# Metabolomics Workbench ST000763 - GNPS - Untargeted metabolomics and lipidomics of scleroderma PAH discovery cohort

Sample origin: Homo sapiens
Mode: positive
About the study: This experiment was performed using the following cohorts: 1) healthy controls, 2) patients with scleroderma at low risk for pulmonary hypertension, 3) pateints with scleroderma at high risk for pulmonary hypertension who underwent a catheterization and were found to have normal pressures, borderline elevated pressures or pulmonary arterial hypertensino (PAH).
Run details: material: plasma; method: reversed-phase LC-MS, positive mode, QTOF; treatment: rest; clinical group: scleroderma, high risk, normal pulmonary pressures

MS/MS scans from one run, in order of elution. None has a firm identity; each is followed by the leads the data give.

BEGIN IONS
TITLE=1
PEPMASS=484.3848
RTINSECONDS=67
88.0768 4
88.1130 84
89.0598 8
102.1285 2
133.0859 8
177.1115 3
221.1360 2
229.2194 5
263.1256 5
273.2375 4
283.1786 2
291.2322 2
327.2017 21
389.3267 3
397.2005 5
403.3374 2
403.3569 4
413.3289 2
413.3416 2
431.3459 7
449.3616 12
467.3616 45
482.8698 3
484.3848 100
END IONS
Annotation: Tentative composition C24H54NO8+. This spectrum alone may not be enough to confirm it. Estimated probability 0.60.
Assigned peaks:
484.3848: C24H54NO8+ precursor
327.2017: C14H31O8+ loss of C10H23N
177.1115: C8H17O4+
133.0859: C6H13O3+
89.0598: C4H9O2+

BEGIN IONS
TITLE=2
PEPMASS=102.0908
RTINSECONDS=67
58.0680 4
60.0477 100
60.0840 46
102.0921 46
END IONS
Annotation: Tentative composition C5H12NO+.

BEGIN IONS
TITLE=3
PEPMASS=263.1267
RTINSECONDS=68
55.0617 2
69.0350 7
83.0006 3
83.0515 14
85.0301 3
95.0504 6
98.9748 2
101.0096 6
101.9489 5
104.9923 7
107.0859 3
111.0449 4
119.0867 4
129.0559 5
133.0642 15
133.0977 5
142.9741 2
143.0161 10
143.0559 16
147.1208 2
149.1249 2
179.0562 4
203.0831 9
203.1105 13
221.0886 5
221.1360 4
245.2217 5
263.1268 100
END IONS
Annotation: Tentative composition C15H19O4+.

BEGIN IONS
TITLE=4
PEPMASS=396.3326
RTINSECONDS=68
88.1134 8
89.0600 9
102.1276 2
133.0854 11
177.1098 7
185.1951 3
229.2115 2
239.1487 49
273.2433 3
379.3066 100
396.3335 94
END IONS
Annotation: Tentatively 2-[2-[2-[2-(2-decoxyethoxy)ethoxy]ethoxy]ethoxy]ethanol, CCCCCCCCCCOCCOCCOCCOCCOCCO or a related isomer (C20H42O6, [M+NH4]+). Class: Organooxygen compounds. Estimated probability 0.50.
Candidates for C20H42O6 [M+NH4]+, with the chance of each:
2-[2-[2-[2-(2-decoxyethoxy)ethoxy]ethoxy]ethoxy]ethanol, CCCCCCCCCCOCCOCCOCCOCCOCCO (35%)
CC(C)CCCCCCCOCCOCCOCCOCCOCCO (11%)
CCCCCCC(C)CCOCCOCCOCCOCCOCCO (5%)
CCCCC(C)CCCCOCCOCCOCCOCCOCCO (5%)
CCCCCCCC(C)COCCOCCOCCOCCOCCO (5%)
something else (39%)
Assigned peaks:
396.3335: C20H46NO6+ precursor
379.3066: C20H43O6+ loss of NH3
239.1487: C10H23O6+ loss of C10H23N
133.0854: C6H13O3+
89.0600: C4H9O2+

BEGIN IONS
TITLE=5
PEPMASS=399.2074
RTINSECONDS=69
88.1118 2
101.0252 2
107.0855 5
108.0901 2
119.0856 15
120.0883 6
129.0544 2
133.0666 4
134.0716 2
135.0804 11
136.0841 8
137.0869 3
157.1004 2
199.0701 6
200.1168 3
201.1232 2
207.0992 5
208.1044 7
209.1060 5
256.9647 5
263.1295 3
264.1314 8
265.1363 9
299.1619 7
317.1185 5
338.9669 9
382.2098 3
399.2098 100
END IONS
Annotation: By mass alone: 119.0856 C9H11+, 107.0855 C8H11+, 88.1118 C5H14N+.

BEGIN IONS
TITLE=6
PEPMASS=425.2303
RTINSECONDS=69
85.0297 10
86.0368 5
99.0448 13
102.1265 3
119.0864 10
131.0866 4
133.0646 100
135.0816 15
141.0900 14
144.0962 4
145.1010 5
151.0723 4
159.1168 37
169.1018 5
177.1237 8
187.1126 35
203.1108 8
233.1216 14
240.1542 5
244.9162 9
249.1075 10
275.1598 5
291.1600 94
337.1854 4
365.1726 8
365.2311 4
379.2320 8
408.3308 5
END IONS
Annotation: By mass alone: 159.1168 C12H15+, 145.1010 C11H13+, 119.0864 C9H11+, 99.0448 C5H7O2+.

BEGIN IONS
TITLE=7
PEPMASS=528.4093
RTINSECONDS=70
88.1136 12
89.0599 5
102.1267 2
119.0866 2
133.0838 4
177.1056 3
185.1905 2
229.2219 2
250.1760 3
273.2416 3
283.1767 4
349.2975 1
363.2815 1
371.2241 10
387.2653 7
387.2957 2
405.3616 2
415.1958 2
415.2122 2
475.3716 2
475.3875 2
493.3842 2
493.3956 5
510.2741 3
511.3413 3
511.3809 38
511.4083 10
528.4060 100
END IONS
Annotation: Ion C26H58NO9+, likely [M+NH4]+ of C26H54O9; structure open. Estimated probability 0.75.
Candidates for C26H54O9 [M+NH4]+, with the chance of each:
CCCCCCCCCCOCCOCCOCCOCCOCCOCCOCCOCCO (40%)
something else (60%)
Assigned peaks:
528.4060: C26H58NO9+ precursor
511.3809: C26H55O9+ loss of NH3
283.1767: C12H27O7+
273.2416: C16H33O3+
185.1905: C12H25O+
119.0866: C9H11+
89.0599: C4H9O2+

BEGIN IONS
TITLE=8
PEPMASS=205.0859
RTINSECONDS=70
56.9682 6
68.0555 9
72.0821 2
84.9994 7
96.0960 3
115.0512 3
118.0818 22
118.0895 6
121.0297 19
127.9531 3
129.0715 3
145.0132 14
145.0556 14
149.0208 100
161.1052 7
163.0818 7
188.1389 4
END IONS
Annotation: Tentative composition C12H13O3+. A better scan would help confirm this.

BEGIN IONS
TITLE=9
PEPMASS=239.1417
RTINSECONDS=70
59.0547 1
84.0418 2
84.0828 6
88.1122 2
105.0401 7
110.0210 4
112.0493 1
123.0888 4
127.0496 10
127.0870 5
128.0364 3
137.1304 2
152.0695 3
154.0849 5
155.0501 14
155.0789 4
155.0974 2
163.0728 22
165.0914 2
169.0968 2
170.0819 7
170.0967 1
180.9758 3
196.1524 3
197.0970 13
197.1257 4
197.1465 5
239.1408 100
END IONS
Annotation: By mass alone: 170.0967 C12H12N+, 88.1122 C5H14N+.

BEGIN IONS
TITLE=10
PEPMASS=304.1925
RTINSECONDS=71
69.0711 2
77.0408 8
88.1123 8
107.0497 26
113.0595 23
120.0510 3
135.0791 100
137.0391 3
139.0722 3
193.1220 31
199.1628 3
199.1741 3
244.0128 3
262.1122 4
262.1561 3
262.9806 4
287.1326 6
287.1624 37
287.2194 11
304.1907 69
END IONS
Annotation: Ion C18H26NO3+, likely [M+NH4]+ of C18H22O3; structure open. A better scan would help confirm this. Estimated probability 0.75.
Candidates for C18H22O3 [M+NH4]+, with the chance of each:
4-[2-[4-(2-hydroxypropoxy)phenyl]propan-2-yl]phenol, CC(O)COc1ccc(C(C)(C)c2ccc(O)cc2)cc1 (33%)
4-[2-[4-(3-hydroxypropoxy)phenyl]propan-2-yl]phenol, CC(C)(c1ccc(O)cc1)c1ccc(OCCCO)cc1 (3%)
something else (64%)
Assigned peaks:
304.1907: C18H26NO3+ precursor
287.1624: C18H23O3+ loss of NH3
193.1220: C12H17O2+ loss of C6H9NO
113.0595: C6H9O2+ loss of C12H17NO
107.0497: C7H7O+ loss of C11H19NO2

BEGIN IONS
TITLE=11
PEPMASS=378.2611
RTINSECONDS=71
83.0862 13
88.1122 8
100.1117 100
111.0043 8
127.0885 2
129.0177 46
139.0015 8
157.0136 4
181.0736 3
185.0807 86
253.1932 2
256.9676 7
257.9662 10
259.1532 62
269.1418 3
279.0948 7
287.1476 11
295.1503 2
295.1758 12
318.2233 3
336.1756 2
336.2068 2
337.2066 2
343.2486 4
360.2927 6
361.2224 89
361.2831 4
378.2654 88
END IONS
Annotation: Ion C22H36NO4+, likely [M+H]+ of C22H35NO4; structure open. A better scan would help confirm this. Estimated probability 0.73.
Candidates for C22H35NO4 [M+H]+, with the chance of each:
CCCCCCCCOC(=O)c1ccccc1C(=O)OCCN(CC)CC (12%)
something else (88%)
Assigned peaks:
378.2654: C22H36NO4+ precursor
295.1758: C16H25NO4+•
185.0807: C9H13O4+ loss of C13H23N
129.0177: C5H5O4+
100.1117: C6H14N+
88.1122: C5H14N+
83.0862: C6H11+

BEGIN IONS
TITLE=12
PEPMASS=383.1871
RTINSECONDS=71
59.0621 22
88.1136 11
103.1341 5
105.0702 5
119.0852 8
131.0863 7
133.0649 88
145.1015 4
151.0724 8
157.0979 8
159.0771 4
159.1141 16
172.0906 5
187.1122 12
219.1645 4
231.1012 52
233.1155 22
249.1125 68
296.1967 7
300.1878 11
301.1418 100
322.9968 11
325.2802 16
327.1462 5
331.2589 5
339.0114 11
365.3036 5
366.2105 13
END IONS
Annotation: By mass alone: 131.0863 C10H11+, 119.0852 C9H11+.

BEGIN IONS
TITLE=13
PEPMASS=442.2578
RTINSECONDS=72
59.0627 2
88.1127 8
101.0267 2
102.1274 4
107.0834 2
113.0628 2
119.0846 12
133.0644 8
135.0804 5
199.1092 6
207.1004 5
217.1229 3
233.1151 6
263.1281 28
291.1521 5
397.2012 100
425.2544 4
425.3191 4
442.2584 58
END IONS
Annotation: Precursor loses C2H7N to 397.2012. By mass alone: 88.1127 C5H14N+.

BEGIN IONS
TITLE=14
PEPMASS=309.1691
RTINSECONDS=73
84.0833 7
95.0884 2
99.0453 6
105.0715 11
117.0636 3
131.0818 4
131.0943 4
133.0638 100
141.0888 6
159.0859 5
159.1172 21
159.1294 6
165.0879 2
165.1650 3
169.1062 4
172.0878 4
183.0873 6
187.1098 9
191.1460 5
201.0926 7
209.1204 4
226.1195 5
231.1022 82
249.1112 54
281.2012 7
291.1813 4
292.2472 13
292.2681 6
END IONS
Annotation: Tentative composition C17H25O5+. A better scan would help confirm this. Estimated probability 0.73.
Assigned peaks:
249.1112: C14H17O4+ loss of C3H8O
231.1022: C14H15O3+ loss of C3H10O2
159.1172: C12H15+ loss of C5H10O5
133.0638: C9H9O+ loss of C8H16O4

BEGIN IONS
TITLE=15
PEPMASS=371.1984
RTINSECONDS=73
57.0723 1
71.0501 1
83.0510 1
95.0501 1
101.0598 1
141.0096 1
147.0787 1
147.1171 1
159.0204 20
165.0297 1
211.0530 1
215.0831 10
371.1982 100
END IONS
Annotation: Likely metal adduct ion. Estimated probability 0.51.

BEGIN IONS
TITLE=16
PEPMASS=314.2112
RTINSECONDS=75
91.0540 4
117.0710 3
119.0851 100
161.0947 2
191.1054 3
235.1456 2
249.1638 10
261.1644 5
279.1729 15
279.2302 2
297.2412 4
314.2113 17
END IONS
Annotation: Ion C20H28NO2+, likely [M+NH4]+ of C20H24O2; structure open. Estimated probability 0.79.
Assigned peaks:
314.2113: C20H28NO2+ precursor
279.1729: C20H23O+ loss of H2O + NH3
261.1644: C20H21+ loss of 2 H2O + NH3
249.1638: C19H21+ loss of CH7NO2
119.0851: C9H11+ loss of C11H17NO2
91.0540: C7H7+

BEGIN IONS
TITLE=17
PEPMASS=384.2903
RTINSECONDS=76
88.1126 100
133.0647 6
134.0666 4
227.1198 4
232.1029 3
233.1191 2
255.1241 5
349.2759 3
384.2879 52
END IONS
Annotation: Ranked ion formulas (unconfirmed): C25H38NO2+ 0.71. Top candidate: [M+H]+ of C25H37NO2. Under C25H38NO2+: fragment formulas: 133.0647 C9H9O+, 88.1126 C5H14N+.

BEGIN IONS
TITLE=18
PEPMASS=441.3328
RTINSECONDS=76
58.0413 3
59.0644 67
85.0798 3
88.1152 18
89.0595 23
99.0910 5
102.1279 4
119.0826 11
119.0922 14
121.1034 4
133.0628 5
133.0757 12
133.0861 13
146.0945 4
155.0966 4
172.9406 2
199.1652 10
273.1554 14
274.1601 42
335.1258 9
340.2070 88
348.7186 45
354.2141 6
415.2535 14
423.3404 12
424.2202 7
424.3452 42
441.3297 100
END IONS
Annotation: By mass alone: 133.0757 C8H9N2+, 99.0910 C5H11N2+, 89.0595 C4H9O2+. Commonly read as 89.0595 (polyethylene glycol unit), though other structures fit.

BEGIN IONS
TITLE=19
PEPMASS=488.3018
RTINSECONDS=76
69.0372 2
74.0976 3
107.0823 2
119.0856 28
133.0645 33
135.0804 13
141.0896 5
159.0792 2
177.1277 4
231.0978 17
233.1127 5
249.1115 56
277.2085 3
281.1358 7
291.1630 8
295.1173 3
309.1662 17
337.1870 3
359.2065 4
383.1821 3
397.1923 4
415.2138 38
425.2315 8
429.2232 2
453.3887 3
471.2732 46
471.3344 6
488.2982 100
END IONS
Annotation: Tentative composition C28H42NO6+. Estimated probability 0.89.
Assigned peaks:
488.2982: C28H42NO6+ precursor
471.2732: C28H39O6+ loss of NH3
425.2315: C26H33O5+ loss of C2H9NO
415.2138: C24H31O6+ loss of C4H11N
295.1173: C15H19O6+ loss of C13H23N
249.1115: C14H17O4+
177.1277: C12H17O+
135.0804: C9H11O+
133.0645: C9H9O+
119.0856: C9H11+
